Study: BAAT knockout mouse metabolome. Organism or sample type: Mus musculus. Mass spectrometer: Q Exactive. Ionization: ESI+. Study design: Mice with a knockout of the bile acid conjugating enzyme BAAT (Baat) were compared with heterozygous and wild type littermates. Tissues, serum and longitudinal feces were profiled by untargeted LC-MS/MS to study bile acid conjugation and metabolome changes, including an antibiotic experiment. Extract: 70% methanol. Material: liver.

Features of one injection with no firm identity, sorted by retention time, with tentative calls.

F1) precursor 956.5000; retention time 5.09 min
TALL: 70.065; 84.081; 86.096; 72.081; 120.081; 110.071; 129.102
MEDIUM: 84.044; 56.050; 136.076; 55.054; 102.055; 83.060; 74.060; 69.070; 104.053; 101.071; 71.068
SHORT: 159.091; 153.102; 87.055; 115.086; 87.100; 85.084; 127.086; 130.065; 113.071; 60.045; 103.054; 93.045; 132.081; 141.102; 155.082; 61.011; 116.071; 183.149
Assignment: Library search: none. Formula: undetermined. Fragments with one fitting formula: 136.076 C8H10NO+, 110.071 C5H8N3+, 102.055 C4H8NO2+, 101.071 C4H9N2O+, 86.096 C5H12N+, 84.081 C5H10N+, 84.044 C4H6NO+, 83.060 C4H7N2+, 74.060 C3H8NO+, 72.081 C4H10N+, 70.065 C4H8N+, 69.070 C5H9+, 56.050 C3H6N+, 55.054 C4H7+.

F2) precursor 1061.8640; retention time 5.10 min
TALL: 70.065 [C4H8N+]; 84.081 [C5H10N+]; 86.096 [C5H12N+]; 110.071 [C5H8N3+]; 72.081 [C4H10N+]; 129.102; 120.081
MEDIUM: 84.044 [C4H6NO+]; 56.050 [C3H6N+]; 136.076 [C8H10NO+]; 55.054 [C4H7+]; 74.060 [C3H8NO+]; 102.055 [C4H8NO2+]; 101.071 [C4H9N2O+]; 83.060 [C4H7N2+]
SHORT: 127.086 [C6H11N2O+]; 69.070 [C5H9+]; 71.068; 104.053; 183.149; 153.102; 115.087; 61.011; 91.054; 159.091; 93.044; 113.071; 103.054; 112.087; 87.055; 85.084; 187.144; 95.060; 60.045; 183.112; 70.029
Assignment: Likely formula C31H57N3O3 ([2M+Na]+, ion C62H114N6NaO6+). Another ion of the same compound would help confirm this.

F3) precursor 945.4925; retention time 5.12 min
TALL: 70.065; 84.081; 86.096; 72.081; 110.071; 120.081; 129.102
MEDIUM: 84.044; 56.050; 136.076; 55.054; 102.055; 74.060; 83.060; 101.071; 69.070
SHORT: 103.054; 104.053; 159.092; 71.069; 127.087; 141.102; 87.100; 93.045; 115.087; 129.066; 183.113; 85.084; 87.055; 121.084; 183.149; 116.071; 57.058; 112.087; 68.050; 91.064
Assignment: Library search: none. Formula: undetermined. Fragments with one fitting formula: 136.076 C8H10NO+, 110.071 C5H8N3+, 102.055 C4H8NO2+, 101.071 C4H9N2O+, 86.096 C5H12N+, 84.081 C5H10N+, 84.044 C4H6NO+, 83.060 C4H7N2+, 74.060 C3H8NO+, 72.081 C4H10N+, 70.065 C4H8N+, 69.070 C5H9+, 56.050 C3H6N+, 55.054 C4H7+.

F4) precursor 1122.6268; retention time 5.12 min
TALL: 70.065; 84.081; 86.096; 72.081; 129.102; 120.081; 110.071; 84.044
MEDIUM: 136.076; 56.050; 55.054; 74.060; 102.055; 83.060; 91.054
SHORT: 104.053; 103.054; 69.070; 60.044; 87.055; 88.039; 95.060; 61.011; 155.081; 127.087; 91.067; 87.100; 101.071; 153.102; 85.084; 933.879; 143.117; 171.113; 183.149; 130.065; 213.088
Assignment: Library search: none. Formula: undetermined. Fragments with one fitting formula: 136.076 C8H10NO+, 110.071 C5H8N3+, 102.055 C4H8NO2+, 91.054 C7H7+, 86.096 C5H12N+, 84.081 C5H10N+, 84.044 C4H6NO+, 83.060 C4H7N2+, 74.060 C3H8NO+, 72.081 C4H10N+, 70.065 C4H8N+, 56.050 C3H6N+, 55.054 C4H7+.

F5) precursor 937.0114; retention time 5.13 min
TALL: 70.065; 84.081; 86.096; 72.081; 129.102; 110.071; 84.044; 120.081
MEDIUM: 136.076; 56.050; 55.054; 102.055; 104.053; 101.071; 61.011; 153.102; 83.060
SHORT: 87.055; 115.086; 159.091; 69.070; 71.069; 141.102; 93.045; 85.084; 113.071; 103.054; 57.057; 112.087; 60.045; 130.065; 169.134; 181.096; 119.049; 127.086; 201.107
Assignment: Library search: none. Formula: undetermined. Fragments with one fitting formula: 136.076 C8H10NO+, 110.071 C5H8N3+, 102.055 C4H8NO2+, 101.071 C4H9N2O+, 86.096 C5H12N+, 84.081 C5H10N+, 84.044 C4H6NO+, 83.060 C4H7N2+, 72.081 C4H10N+, 70.065 C4H8N+, 56.050 C3H6N+, 55.054 C4H7+.

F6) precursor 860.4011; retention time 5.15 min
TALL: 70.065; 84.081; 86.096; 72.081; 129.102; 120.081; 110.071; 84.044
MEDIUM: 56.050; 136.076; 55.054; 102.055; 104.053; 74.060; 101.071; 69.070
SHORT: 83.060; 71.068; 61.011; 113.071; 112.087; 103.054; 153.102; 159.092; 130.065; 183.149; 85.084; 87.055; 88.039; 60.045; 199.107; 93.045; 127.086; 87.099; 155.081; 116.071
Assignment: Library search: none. Formula: undetermined. Fragments with one fitting formula: 136.076 C8H10NO+, 110.071 C5H8N3+, 102.055 C4H8NO2+, 101.071 C4H9N2O+, 86.096 C5H12N+, 84.081 C5H10N+, 84.044 C4H6NO+, 74.060 C3H8NO+, 72.081 C4H10N+, 70.065 C4H8N+, 69.070 C5H9+, 56.050 C3H6N+, 55.054 C4H7+.

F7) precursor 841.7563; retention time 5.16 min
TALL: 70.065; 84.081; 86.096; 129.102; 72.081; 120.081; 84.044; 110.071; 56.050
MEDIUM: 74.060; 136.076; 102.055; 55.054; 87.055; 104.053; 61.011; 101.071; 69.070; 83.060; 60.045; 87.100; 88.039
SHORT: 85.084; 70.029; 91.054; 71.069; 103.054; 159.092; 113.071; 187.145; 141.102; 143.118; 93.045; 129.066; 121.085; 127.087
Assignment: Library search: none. Formula: undetermined. Fragments with one fitting formula: 136.076 C8H10NO+, 110.071 C5H8N3+, 102.055 C4H8NO2+, 101.071 C4H9N2O+, 88.039 C3H6NO2+, 87.055 C3H7N2O+, 86.096 C5H12N+, 84.081 C5H10N+, 84.044 C4H6NO+, 83.060 C4H7N2+, 74.060 C3H8NO+, 72.081 C4H10N+, 70.065 C4H8N+, 69.070 C5H9+, 60.045 C2H6NO+, 56.050 C3H6N+, 55.054 C4H7+.

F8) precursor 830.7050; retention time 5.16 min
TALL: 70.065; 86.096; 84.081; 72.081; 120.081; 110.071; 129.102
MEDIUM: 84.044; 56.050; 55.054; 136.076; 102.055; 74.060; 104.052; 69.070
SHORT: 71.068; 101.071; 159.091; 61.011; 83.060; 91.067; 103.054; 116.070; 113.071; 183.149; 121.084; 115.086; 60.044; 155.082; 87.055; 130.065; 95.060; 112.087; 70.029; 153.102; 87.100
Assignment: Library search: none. Formula: undetermined. Fragments with one fitting formula: 136.076 C8H10NO+, 110.071 C5H8N3+, 102.055 C4H8NO2+, 86.096 C5H12N+, 84.081 C5H10N+, 84.044 C4H6NO+, 74.060 C3H8NO+, 72.081 C4H10N+, 70.065 C4H8N+, 69.070 C5H9+, 56.050 C3H6N+, 55.054 C4H7+.

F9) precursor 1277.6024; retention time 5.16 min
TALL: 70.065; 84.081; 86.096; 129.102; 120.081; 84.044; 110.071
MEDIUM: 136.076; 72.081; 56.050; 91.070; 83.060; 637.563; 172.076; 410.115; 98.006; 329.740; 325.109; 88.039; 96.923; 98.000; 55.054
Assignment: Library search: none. Formula: undetermined. Fragments with one fitting formula: 136.076 C8H10NO+, 110.071 C5H8N3+, 88.039 C3H6NO2+, 86.096 C5H12N+, 84.081 C5H10N+, 84.044 C4H6NO+, 83.060 C4H7N2+, 72.081 C4H10N+, 70.065 C4H8N+, 56.050 C3H6N+, 55.054 C4H7+.

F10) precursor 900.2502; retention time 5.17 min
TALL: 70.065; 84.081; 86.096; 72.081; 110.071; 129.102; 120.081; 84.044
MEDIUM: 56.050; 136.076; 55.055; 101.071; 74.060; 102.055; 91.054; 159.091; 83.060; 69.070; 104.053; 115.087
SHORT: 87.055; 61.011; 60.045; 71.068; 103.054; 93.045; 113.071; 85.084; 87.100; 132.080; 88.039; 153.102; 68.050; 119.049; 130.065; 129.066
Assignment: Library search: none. Formula: undetermined. Fragments with one fitting formula: 159.091 C10H11N2+, 136.076 C8H10NO+, 115.087 C5H11N2O+, 110.071 C5H8N3+, 102.055 C4H8NO2+, 101.071 C4H9N2O+, 91.054 C7H7+, 86.096 C5H12N+, 84.081 C5H10N+, 84.044 C4H6NO+, 83.060 C4H7N2+, 74.060 C3H8NO+, 72.081 C4H10N+, 70.065 C4H8N+, 69.070 C5H9+, 56.050 C3H6N+, 55.055 C4H7+.

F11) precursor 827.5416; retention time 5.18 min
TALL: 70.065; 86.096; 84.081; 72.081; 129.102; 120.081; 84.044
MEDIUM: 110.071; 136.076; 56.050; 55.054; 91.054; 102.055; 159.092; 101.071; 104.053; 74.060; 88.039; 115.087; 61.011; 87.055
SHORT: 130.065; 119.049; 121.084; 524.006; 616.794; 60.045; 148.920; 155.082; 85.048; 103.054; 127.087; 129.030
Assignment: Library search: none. Formula: undetermined. Fragments with one fitting formula: 159.092 C10H11N2+, 136.076 C8H10NO+, 115.087 C5H11N2O+, 110.071 C5H8N3+, 102.055 C4H8NO2+, 101.071 C4H9N2O+, 91.054 C7H7+, 88.039 C3H6NO2+, 87.055 C3H7N2O+, 86.096 C5H12N+, 84.081 C5H10N+, 84.044 C4H6NO+, 74.060 C3H8NO+, 72.081 C4H10N+, 70.065 C4H8N+, 56.050 C3H6N+, 55.054 C4H7+.

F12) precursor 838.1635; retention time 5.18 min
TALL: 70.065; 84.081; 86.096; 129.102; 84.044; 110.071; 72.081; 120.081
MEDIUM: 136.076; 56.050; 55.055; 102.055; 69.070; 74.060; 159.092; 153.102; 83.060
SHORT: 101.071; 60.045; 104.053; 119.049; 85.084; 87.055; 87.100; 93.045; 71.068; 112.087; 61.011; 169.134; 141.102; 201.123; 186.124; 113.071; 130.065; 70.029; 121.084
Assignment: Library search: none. Formula: undetermined. Fragments with one fitting formula: 159.092 C10H11N2+, 153.102 C8H13N2O+, 136.076 C8H10NO+, 110.071 C5H8N3+, 102.055 C4H8NO2+, 86.096 C5H12N+, 84.081 C5H10N+, 84.044 C4H6NO+, 83.060 C4H7N2+, 74.060 C3H8NO+, 72.081 C4H10N+, 70.065 C4H8N+, 69.070 C5H9+, 56.050 C3H6N+, 55.055 C4H7+.

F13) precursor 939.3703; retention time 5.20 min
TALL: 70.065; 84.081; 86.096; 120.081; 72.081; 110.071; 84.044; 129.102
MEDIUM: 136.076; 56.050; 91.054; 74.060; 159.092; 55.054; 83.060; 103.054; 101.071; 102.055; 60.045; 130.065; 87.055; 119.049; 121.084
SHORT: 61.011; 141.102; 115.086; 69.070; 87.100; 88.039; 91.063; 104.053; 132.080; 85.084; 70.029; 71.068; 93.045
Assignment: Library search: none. Formula: undetermined. Fragments with one fitting formula: 159.092 C10H11N2+, 136.076 C8H10NO+, 130.065 C9H8N+, 110.071 C5H8N3+, 103.054 C8H7+, 102.055 C4H8NO2+, 101.071 C4H9N2O+, 91.054 C7H7+, 87.055 C3H7N2O+, 86.096 C5H12N+, 84.081 C5H10N+, 84.044 C4H6NO+, 83.060 C4H7N2+, 74.060 C3H8NO+, 72.081 C4H10N+, 70.065 C4H8N+, 60.045 C2H6NO+, 56.050 C3H6N+, 55.054 C4H7+.

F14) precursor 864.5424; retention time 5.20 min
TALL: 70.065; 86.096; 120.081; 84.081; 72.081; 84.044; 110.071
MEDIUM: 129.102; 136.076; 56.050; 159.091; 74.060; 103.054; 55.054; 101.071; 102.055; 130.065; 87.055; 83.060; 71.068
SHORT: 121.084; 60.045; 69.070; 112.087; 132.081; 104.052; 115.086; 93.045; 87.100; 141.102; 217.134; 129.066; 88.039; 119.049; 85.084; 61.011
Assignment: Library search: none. Formula: undetermined. Fragments with one fitting formula: 159.091 C10H11N2+, 136.076 C8H10NO+, 130.065 C9H8N+, 110.071 C5H8N3+, 103.054 C8H7+, 102.055 C4H8NO2+, 101.071 C4H9N2O+, 87.055 C3H7N2O+, 86.096 C5H12N+, 84.081 C5H10N+, 84.044 C4H6NO+, 83.060 C4H7N2+, 74.060 C3H8NO+, 72.081 C4H10N+, 70.065 C4H8N+, 56.050 C3H6N+, 55.054 C4H7+.

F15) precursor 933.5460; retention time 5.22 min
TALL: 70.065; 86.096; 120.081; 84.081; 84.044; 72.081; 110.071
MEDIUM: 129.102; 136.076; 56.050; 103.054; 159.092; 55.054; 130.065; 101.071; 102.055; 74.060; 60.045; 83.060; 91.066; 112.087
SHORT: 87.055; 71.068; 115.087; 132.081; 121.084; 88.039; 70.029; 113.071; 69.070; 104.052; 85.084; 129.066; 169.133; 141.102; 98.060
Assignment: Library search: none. Formula: undetermined. Fragments with one fitting formula: 159.092 C10H11N2+, 136.076 C8H10NO+, 130.065 C9H8N+, 112.087 C5H10N3+, 110.071 C5H8N3+, 103.054 C8H7+, 102.055 C4H8NO2+, 101.071 C4H9N2O+, 86.096 C5H12N+, 84.081 C5H10N+, 84.044 C4H6NO+, 83.060 C4H7N2+, 74.060 C3H8NO+, 72.081 C4H10N+, 70.065 C4H8N+, 60.045 C2H6NO+, 56.050 C3H6N+, 55.054 C4H7+.

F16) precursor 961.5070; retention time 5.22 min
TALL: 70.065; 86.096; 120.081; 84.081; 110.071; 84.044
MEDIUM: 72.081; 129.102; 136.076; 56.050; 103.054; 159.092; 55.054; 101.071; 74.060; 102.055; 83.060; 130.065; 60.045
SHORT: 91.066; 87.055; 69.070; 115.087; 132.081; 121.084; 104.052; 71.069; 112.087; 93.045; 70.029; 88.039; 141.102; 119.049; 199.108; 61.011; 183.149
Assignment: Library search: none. Formula: undetermined. Fragments with one fitting formula: 159.092 C10H11N2+, 136.076 C8H10NO+, 130.065 C9H8N+, 110.071 C5H8N3+, 103.054 C8H7+, 102.055 C4H8NO2+, 101.071 C4H9N2O+, 86.096 C5H12N+, 84.081 C5H10N+, 84.044 C4H6NO+, 83.060 C4H7N2+, 74.060 C3H8NO+, 72.081 C4H10N+, 70.065 C4H8N+, 60.045 C2H6NO+, 56.050 C3H6N+, 55.054 C4H7+.
